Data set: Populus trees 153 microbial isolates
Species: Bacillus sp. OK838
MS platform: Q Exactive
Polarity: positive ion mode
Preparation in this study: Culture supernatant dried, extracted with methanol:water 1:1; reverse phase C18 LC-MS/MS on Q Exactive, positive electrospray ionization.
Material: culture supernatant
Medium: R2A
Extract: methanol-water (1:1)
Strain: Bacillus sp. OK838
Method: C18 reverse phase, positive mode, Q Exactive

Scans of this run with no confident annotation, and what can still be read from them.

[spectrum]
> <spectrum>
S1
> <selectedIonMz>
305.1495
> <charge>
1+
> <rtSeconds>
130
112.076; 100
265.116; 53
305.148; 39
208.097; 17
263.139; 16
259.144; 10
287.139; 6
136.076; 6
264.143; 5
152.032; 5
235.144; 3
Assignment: Ion C16H21N2O4+, likely [M+H]+ of C16H20N2O4; structure open. (p = 0.76).
Assigned peaks: 112.076: C6H10NO+; 136.076: C8H10NO+; 208.097: C11H14NO3+; 259.144: C15H19N2O2+; 263.139: C14H19N2O3+; 287.139: C16H19N2O3+; 305.148: C16H21N2O4+ (precursor)
Chance of each structure for C16H20N2O4 [M+H]+: 22% CC(=O)N1CCCC1C(=O)NC(Cc1ccccc1)C(=O)O; 78% not listed

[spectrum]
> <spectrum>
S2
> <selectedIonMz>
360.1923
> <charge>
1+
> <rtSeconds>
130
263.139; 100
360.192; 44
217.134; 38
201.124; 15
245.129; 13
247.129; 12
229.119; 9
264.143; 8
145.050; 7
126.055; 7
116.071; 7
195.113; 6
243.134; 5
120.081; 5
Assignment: [M+H]+ of C19H25N3O4; a weak lead is Pro-Pro-Phe, O=C(O)C(Cc1ccccc1)NC(=O)C1CCCN1C(=O)C1CCCN1 or something close to it. Likely class: Polypeptides. (p = 0.54).
Assigned peaks: 116.071: C5H10NO2+; 120.081: C8H10N+; 126.055: C6H8NO2+; 145.050: C6H9O4+; 195.113: C10H15N2O2+; 201.124: C9H17N2O3+; 217.134: C13H17N2O+; 229.119: C10H17N2O4+; 243.134: C11H19N2O4+; 245.129: C14H17N2O2+; 263.139: C14H19N2O3+; 360.192: C19H26N3O4+ (precursor)
Chance of each structure for C19H25N3O4 [M+H]+: 54% Pro-Pro-Phe, O=C(O)C(Cc1ccccc1)NC(=O)C1CCCN1C(=O)C1CCCN1; 7% Pro-Phe-Pro, O=C(NC(Cc1ccccc1)C(=O)N1CCCC1C(=O)O)C1CCCN1; 3% Phe-Pro-Pro, NC(Cc1ccccc1)C(=O)N1CCCC1C(=O)N1CCCC1C(=O)O; 36% not listed

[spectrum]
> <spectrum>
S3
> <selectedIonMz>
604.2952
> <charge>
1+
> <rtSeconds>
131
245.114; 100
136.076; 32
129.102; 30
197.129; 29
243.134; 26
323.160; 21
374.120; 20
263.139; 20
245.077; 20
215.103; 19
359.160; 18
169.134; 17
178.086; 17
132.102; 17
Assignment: Ion C29H42N5O9+, likely [M+H]+ of C29H41N5O9; structure open. (p = 0.88).
Assigned peaks: 132.102: C6H14NO2+; 136.076: C8H10NO+; 169.134: C9H17N2O+; 178.086: C10H12NO2+; 197.129: C10H17N2O2+; 215.103: C9H15N2O4+; 243.134: C11H19N2O4+; 245.077: C9H13N2O6+; 245.114: C10H17N2O5+; 263.139: C14H19N2O3+; 323.160: C16H23N2O5+; 359.160: C19H23N2O5+; 374.120: C14H20N3O9+

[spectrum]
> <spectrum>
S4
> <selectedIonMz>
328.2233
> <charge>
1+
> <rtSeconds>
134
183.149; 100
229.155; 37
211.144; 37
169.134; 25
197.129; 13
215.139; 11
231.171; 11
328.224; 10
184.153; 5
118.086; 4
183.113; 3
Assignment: Ion C16H30N3O4+, likely [M+H]+ of C16H29N3O4; structure open. Likely class: Carboxylic acids and derivatives. (p = 0.96).
Assigned peaks: 169.134: C9H17N2O+; 183.149: C10H19N2O+; 197.129: C10H17N2O2+; 211.144: C11H19N2O2+; 215.139: C10H19N2O3+; 229.155: C11H21N2O3+; 231.171: C11H23N2O3+; 328.224: C16H30N3O4+ (precursor)
Chance of each structure for C16H29N3O4 [M+H]+: 19% Diprotin B, CC(C)CC(NC(=O)C1CCCN1C(=O)C(N)C(C)C)C(=O)O; 9% CCC(C)C(NC(=O)C1CCCN1C(=O)C(N)C(C)C)C(=O)O; 72% not listed

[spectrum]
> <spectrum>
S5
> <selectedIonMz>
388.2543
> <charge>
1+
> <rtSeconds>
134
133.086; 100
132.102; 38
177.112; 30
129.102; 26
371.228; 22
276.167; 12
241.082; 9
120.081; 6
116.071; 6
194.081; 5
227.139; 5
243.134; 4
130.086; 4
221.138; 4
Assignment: Ion formula probably C16H38NO9+. This scan alone may not settle the call. (p = 0.78).
Assigned peaks: 133.086: C6H13O3+; 177.112: C8H17O4+; 194.081: C10H12NO3+; 371.228: C16H35O9+

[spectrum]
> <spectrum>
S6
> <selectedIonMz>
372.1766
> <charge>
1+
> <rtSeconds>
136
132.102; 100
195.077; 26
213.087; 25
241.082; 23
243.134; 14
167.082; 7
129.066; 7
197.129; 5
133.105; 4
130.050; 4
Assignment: Ion C16H26N3O7+, likely [M+H]+ of C16H25N3O7; structure open. (p = 0.73).
Assigned peaks: 129.066: C5H9N2O2+; 132.102: C6H14NO2+; 167.082: C8H11N2O2+; 195.077: C9H11N2O3+; 197.129: C10H17N2O2+; 213.087: C9H13N2O4+; 241.082: C10H13N2O5+; 243.134: C11H19N2O4+
Chance of each structure: 5% Glu-Glu-Ile, CCC(C)C(NC(=O)C(CCC(=O)O)NC(=O)C(N)CCC(=O)O)C(=O)O as [M+H-H2O]+; 4% Glu-Glu-Leu, CC(C)CC(NC(=O)C(CCC(=O)O)NC(=O)C(N)CCC(=O)O)C(=O)O as [M+H-H2O]+; 4% CCC(C)C(NC(=O)C(CCC(=O)O)NC(=O)C1CCC(=O)N1)C(=O)O as [M+H]+ (in silico); 87% not listed

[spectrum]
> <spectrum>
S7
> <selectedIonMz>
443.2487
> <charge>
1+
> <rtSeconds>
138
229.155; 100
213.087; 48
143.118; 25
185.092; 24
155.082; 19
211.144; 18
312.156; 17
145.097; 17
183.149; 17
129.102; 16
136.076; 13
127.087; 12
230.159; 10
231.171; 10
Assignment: Ion C20H35N4O7+, likely [M+H]+ of C20H34N4O7; structure open. This scan alone may not settle the call. (p = 0.78).
Assigned peaks: 127.087: C6H11N2O+; 136.076: C8H10NO+; 143.118: C7H15N2O+; 145.097: C6H13N2O2+; 155.082: C7H11N2O2+; 183.149: C10H19N2O+; 185.092: C8H13N2O3+; 211.144: C11H19N2O2+; 213.087: C9H13N2O4+; 229.155: C11H21N2O3+; 231.171: C11H23N2O3+; 312.156: C14H22N3O5+

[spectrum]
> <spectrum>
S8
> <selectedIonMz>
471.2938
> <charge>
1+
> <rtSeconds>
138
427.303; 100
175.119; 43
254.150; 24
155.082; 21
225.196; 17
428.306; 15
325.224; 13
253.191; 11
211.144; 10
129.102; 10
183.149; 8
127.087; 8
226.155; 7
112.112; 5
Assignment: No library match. No formula scored well. Mass differences fit CO2 to 427.303. Small ions: 155.082 C7H11N2O2+, 127.087 C6H11N2O+, 112.112 C7H14N+.

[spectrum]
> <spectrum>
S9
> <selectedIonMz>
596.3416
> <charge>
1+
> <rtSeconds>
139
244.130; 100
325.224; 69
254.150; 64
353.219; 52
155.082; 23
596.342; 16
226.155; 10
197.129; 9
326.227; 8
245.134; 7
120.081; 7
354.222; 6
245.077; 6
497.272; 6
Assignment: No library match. No formula scored well. Small ions: 155.082 C7H11N2O2+, 120.081 C8H10N+.

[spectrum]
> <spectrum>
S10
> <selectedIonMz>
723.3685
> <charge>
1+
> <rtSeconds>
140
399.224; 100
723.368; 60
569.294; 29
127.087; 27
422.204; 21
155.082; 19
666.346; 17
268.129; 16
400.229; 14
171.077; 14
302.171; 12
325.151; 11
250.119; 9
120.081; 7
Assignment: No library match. Tentative formulas, best first: C32H51N8O11+ (100% of fragment height). Small ions: 171.077 C7H11N2O3+, 155.082 C7H11N2O2+, 127.087 C6H11N2O+, 120.081 C8H10N+.

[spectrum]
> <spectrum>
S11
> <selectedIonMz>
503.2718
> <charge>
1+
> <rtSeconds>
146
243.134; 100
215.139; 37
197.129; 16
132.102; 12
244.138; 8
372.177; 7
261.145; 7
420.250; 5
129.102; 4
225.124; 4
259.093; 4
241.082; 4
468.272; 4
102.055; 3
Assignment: [M+H]+ of C22H38N4O9; a weak lead is CC(C)CC(N)C(=O)NC(CCC(=O)O)C(=O)NC(CCC(=O)O)C(=O)NC(CC(C)C)C(=O)O or something close to it. Likely class: Polypeptides. (p = 0.51).
Assigned peaks: 132.102: C6H14NO2+; 197.129: C10H17N2O2+; 215.139: C10H19N2O3+; 225.124: C11H17N2O3+; 243.134: C11H19N2O4+; 259.093: C10H15N2O6+; 261.145: C11H21N2O5+; 372.177: C16H26N3O7+
Chance of each structure for C22H38N4O9 [M+H]+: 16% CC(C)CC(N)C(=O)NC(CCC(=O)O)C(=O)NC(CCC(=O)O)C(=O)NC(CC(C)C)C(=O)O; 84% not listed

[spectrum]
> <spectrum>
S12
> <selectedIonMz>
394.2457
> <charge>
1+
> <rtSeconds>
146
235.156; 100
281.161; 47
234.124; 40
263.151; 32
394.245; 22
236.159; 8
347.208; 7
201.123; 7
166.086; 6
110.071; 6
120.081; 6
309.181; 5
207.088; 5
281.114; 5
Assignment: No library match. Tentative formulas, best first: C19H32N5O4+ (86% of fragment height). If right, neutral C19H31N5O4, [M+H]+. Under C19H32N5O4+: fragment formulas: 347.208 C18H27N4O3+, 309.181 C16H25N2O4+, 281.161 C13H21N4O3+, 263.151 C13H19N4O2+, 235.156 C12H19N4O+, 234.124 C12H16N3O2+, 207.088 C9H11N4O2+, 201.123 C9H17N2O3+, 166.086 C9H12NO2+, 120.081 C8H10N+, 110.071 C5H8N3+.

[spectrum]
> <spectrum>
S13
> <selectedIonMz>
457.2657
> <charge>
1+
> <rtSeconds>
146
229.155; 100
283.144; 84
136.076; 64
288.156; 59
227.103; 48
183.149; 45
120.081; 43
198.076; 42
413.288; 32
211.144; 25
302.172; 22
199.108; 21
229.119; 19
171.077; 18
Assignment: Ion C21H37N4O7+, likely [M+H]+ of C21H36N4O7; structure open. This scan alone may not settle the call. (p = 0.88).
Assigned peaks: 120.081: C8H10N+; 136.076: C8H10NO+; 171.077: C7H11N2O3+; 183.149: C10H19N2O+; 198.076: C9H12NO4+; 199.108: C9H15N2O3+; 211.144: C11H19N2O2+; 227.103: C10H15N2O4+; 229.119: C10H17N2O4+; 229.155: C11H21N2O3+; 288.156: C12H22N3O5+; 302.172: C13H24N3O5+

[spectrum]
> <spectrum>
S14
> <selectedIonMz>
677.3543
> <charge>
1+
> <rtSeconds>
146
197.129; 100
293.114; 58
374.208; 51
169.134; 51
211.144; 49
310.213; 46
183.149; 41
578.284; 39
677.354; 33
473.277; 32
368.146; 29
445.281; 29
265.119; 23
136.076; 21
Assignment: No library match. No formula scored well. Small ions: 169.134 C9H17N2O+, 136.076 C8H10NO+. Commonly read as 136.076 (tyrosine immonium), though other structures fit.

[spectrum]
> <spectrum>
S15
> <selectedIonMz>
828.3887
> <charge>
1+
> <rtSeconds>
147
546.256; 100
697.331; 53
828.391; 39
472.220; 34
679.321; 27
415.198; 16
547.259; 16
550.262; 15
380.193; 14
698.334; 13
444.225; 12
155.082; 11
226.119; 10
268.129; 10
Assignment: Ion C38H54N9O12+, likely [M+H]+ of C38H53N9O12; structure open. (p = 0.79).
Assigned peaks: 155.082: C7H11N2O2+; 226.119: C10H16N3O3+; 268.129: C12H18N3O4+; 828.391: C38H54N9O12+ (precursor)

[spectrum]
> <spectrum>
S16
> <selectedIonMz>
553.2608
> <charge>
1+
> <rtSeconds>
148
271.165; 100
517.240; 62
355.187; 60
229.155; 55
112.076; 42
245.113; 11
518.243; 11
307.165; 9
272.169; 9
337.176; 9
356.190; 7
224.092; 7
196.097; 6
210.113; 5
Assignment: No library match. No formula scored well. Mass differences fit 2 H2O to 517.240, C12H20O10 to 229.155. Small ions: 112.076 C6H10NO+.

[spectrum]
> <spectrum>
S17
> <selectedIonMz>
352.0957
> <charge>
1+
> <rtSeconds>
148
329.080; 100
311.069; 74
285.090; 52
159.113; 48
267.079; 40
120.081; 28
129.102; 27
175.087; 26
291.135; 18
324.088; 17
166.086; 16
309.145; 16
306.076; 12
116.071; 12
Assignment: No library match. No formula scored well. Small ions: 120.081 C8H10N+, 116.071 C5H10NO2+. Commonly read as 120.081 (phenylalanine immonium), though other structures fit.

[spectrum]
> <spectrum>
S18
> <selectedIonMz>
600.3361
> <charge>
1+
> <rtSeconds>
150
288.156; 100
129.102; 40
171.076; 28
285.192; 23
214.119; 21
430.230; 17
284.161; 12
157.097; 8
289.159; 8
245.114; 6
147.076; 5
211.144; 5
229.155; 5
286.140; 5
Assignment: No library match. No formula scored well. Small ions: 171.076 C7H11N2O3+, 157.097 C7H13N2O2+, 147.076 C5H11N2O3+.

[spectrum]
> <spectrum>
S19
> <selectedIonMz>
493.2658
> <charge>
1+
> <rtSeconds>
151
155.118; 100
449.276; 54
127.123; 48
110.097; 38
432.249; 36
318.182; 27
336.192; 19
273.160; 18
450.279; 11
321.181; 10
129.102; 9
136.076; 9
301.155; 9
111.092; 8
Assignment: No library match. Tentative formulas, best first: C24H37N4O7+ (96% of fragment height). Mass differences fit CO2 to 449.276. Small ions: 155.118 C8H15N2O+, 136.076 C8H10NO+, 127.123 C7H15N2+, 111.092 C6H11N2+, 110.097 C7H12N+.

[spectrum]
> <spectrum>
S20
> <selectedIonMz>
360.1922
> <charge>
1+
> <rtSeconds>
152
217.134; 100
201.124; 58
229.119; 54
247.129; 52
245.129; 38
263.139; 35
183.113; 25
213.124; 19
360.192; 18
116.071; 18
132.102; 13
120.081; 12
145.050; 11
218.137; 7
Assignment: Reads as calcium adduct ion (CaC15H32N2O5+). (p = 0.52)

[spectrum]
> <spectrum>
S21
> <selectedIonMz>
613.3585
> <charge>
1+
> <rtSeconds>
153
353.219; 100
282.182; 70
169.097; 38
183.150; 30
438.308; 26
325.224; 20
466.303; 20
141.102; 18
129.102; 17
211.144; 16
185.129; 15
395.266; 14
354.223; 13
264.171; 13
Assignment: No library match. No formula scored well. Small ions: 169.097 C8H13N2O2+, 141.102 C7H13N2O+.

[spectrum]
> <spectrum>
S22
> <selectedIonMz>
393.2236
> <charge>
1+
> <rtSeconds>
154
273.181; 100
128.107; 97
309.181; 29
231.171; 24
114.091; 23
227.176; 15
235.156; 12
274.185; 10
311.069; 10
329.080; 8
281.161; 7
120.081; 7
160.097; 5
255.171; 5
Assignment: Ion formula probably C17H33N2O8+. (p = 0.55).
Assigned peaks: 114.091: C6H12NO+; 120.081: C8H10N+; 128.107: C7H14NO+; 160.097: C7H14NO3+; 227.176: C12H23N2O2+; 231.171: C11H23N2O3+; 255.171: C13H23N2O3+; 273.181: C13H25N2O4+; 309.181: C16H25N2O4+

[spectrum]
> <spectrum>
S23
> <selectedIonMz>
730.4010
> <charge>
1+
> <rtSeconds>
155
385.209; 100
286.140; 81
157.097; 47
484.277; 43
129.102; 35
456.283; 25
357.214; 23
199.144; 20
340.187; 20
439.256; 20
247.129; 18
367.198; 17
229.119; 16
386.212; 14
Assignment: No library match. No formula scored well. Small ions: 157.097 C7H13N2O2+.

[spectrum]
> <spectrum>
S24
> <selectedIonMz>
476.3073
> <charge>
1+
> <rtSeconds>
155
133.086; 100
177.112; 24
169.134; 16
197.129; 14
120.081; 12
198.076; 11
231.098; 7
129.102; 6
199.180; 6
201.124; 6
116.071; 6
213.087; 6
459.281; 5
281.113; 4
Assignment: [M+NH4]+ of C20H42O11; probably decaethylene glycol, OCCOCCOCCOCCOCCOCCOCCOCCOCCOCCO or a near isomer. (p = 0.81).
Assigned peaks: 133.086: C6H13O3+; 177.112: C8H17O4+; 198.076: C9H12NO4+; 459.281: C20H43O11+
Chance of each structure for C20H42O11 [M+NH4]+: 37% decaethylene glycol, OCCOCCOCCOCCOCCOCCOCCOCCOCCOCCO; 63% not listed

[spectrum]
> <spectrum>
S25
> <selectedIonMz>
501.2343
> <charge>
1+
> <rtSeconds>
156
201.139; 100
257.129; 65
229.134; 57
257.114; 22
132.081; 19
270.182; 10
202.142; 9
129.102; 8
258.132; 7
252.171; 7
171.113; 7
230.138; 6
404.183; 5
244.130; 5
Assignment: Ion formula probably C25H33N4O7+. (p = 0.59).
Assigned peaks: 132.081: C9H10N+; 171.113: C8H15N2O2+; 201.139: C13H17N2+; 229.134: C14H17N2O+; 244.130: C10H18N3O4+; 252.171: C13H22N3O2+; 257.114: C11H17N2O5+; 257.129: C15H17N2O2+; 270.182: C13H24N3O3+; 404.183: C20H26N3O6+

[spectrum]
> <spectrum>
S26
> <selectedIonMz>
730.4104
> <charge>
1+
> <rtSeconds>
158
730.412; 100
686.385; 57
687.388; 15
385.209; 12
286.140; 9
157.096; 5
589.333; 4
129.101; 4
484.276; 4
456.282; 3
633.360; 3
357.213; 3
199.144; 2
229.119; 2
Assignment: [M+Na]+ of C34H57N7O9; probably CC(C)C(NC(=O)C(NC(=O)C1CCCN1C(=O)C(N)C(C)O)C(C)C)C(=O)NC(C(=O)N1CCCC1C(=O)N1CCCC1C(=O)O)C(C)C or a near isomer. Likely class: Polypeptides. This ion alone may not settle the call. (p = 0.75).
Assigned peaks: 199.144: C10H19N2O2+; 456.282: C21H38N5O6+; 730.412: C34H57N7NaO9+ (precursor)

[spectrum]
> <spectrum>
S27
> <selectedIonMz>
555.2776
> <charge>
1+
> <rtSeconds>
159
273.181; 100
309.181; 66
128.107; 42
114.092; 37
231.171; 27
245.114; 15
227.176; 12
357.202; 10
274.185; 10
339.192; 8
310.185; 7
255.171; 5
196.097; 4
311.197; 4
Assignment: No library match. No formula scored well. Mass differences fit C12H20O10 to 231.171. Small ions: 128.107 C7H14NO+, 114.092 C6H12NO+.

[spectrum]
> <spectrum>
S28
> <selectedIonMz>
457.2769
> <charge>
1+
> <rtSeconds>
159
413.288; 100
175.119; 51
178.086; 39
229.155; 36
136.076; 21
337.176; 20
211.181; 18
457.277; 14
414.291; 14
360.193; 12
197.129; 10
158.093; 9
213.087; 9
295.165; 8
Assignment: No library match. Tentative formulas, best first: C20H37N6O6+ (95% of fragment height). Mass differences fit CO2 to 413.288. Small ions: 158.093 C6H12N3O2+, 136.076 C8H10NO+. Commonly read as 136.076 (tyrosine immonium), though other structures fit.

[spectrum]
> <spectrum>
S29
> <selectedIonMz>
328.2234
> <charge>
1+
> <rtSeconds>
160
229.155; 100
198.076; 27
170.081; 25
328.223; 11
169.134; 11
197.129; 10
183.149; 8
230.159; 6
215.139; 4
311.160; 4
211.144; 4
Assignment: Ion C16H30N3O4+, likely [M+H]+ of C16H29N3O4; structure open. Likely class: Carboxylic acids and derivatives. (p = 0.97).
Assigned peaks: 169.134: C9H17N2O+; 170.081: C8H12NO3+; 183.149: C10H19N2O+; 197.129: C10H17N2O2+; 198.076: C9H12NO4+; 215.139: C10H19N2O3+; 229.155: C11H21N2O3+; 328.223: C16H30N3O4+ (precursor)
Chance of each structure for C16H29N3O4 [M+H]+: 19% Diprotin B, CC(C)CC(NC(=O)C1CCCN1C(=O)C(N)C(C)C)C(=O)O; 9% CCC(C)C(NC(=O)C1CCCN1C(=O)C(N)C(C)C)C(=O)O; 72% not listed
